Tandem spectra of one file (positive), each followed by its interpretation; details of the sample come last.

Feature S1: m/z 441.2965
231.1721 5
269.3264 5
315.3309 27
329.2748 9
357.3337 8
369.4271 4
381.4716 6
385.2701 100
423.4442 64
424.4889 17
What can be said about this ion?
Composition C26H42NaO4+; not identified further. Another ion of the same compound would help confirm this. RT 40.5 min.

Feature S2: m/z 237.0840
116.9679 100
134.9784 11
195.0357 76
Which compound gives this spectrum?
Probably not a sample metabolite as such: calcium adduct ion, CaC8H21O3S+. RT 40.6 min.

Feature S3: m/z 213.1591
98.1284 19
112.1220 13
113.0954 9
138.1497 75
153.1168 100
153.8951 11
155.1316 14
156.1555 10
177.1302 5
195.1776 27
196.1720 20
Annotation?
Composition C11H21N2O2+; not identified further. A better scan would help confirm this. Much of the strong signal is not assigned to this ion. RT 40.8 min.

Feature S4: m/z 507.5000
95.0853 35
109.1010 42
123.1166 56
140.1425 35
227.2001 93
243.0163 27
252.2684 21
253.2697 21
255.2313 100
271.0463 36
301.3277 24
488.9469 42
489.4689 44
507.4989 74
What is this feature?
By mass alone: 140.1425 C9H18N+, 123.1166 C9H15+, 109.1010 C8H13+, 95.0853 C7H11+. RT 41.1 min.

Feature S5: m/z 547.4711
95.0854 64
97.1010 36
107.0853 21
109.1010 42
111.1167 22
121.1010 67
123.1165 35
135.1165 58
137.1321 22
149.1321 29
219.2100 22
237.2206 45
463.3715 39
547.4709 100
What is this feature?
Ion C35H63O4+, likely [M+H-H2O]+ of C35H64O5; structure open. Class: Glycerolipids. RT 41.3 min.
Annotated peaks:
  547.4709 = C35H63O4+ precursor
  237.2206 = C16H29O+
  219.2100 = C16H27+
  149.1321 = C11H17+
  137.1321 = C10H17+
  135.1165 = C10H15+
  123.1165 = C9H15+
  121.1010 = C9H13+
  111.1167 = C8H15+
  109.1010 = C8H13+
  107.0853 = C8H11+
  97.1010 = C7H13+
  95.0854 = C7H11+

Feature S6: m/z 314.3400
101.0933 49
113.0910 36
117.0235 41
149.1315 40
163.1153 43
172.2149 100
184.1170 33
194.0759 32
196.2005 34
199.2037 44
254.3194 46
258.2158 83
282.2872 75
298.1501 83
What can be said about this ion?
Precursor loses C2H4O2 to 254.3194. RT 41.5 min.

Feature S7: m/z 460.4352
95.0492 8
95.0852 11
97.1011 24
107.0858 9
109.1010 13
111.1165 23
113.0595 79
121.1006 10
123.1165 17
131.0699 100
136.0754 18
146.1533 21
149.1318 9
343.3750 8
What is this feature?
Ranked ion formulas (unconfirmed): C27H58NO4+ (86% of fragment height). If C27H58NO4+: fragment formulas: 149.1318 C11H17+, 131.0699 C6H11O3+, 123.1165 C9H15+, 121.1006 C9H13+, 113.0595 C6H9O2+, 111.1165 C8H15+, 109.1010 C8H13+, 107.0858 C8H11+, 97.1011 C7H13+, 95.0852 C7H11+, 95.0492 C6H7O+. RT 41.8 min.

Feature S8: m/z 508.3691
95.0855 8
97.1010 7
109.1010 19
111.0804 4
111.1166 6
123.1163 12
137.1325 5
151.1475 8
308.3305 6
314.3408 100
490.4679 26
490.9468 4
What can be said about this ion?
By mass alone: 151.1475 C11H19+, 123.1163 C9H15+, 111.1166 C8H15+, 109.1010 C8H13+, 97.1010 C7H13+, 95.0855 C7H11+. RT 42.2 min.

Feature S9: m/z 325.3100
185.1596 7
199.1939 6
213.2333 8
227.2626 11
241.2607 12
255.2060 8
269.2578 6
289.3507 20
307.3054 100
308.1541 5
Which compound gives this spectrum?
Composition C21H41O2+; not identified further. A better scan would help confirm this. Much of the strong signal is not assigned to this ion. RT 42.3 min.

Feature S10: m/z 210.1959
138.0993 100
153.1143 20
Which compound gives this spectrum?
Composition C12H24N3+; not identified further. A better scan would help confirm this. Much of the strong signal is not assigned to this ion. RT 42.6 min.

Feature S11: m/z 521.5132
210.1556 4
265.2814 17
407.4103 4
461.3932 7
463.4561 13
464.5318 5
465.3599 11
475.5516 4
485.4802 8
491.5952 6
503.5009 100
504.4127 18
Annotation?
Ranked ion formulas (unconfirmed): C32H65N4O+ (22% of fragment height). RT 43.0 min.

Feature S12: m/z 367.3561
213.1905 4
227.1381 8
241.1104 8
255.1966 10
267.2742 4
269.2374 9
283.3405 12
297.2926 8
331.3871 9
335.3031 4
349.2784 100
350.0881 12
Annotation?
Ion formula probably C24H47O2+. Much of the strong signal is not assigned to this ion. RT 43.2 min.

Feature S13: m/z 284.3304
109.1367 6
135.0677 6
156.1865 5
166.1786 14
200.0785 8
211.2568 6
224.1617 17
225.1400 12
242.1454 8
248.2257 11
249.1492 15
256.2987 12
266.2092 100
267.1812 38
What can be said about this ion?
Ion formula probably C19H42N+. Much of the strong signal is not assigned to this ion. RT 43.5 min.

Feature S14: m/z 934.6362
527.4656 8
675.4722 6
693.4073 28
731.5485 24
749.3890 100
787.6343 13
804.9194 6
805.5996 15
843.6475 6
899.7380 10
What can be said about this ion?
Ion formula probably C56H88NO10+. A better scan would help confirm this. Much of the strong signal is not assigned to this ion. RT 43.5 min.

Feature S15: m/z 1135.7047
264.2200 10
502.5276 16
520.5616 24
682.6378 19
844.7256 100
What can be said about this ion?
Ion C57H103N2O20+, likely [M+H-H2O]+ of C57H104N2O21; structure open. A better scan would help confirm this. RT 43.5 min.
Annotated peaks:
  844.7256 = C49H98NO9+
  682.6378 = C45H82N2O2+•
Ranked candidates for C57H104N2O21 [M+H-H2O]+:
  0.21 GM3 d18:1/16:0, CCCCCCCCCCCCCC=CC(O)C(COC1OC(CO)C(OC2OC(CO)C(O)C(OC3(C(=O)O)CC(O)C(NC(C)=O)C(C(O)C(O)CO)O3)C2O)C(O)C1O)NC(=O)CCCCCCCCCCCCCCC
  0.79 not listed

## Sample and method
Sample origin: Homo sapiens
Instrument: LTQ Orbitrap Velos
Preparation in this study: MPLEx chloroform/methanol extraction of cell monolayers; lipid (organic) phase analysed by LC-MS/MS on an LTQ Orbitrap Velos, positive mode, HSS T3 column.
Sample metadata: method: lipidomics LC-MS/MS positive mode, HSS T3 column, LTQ Orbitrap Velos; material: primary human airway epithelial cells; treatment: mock infection; time: 48 h
Dataset: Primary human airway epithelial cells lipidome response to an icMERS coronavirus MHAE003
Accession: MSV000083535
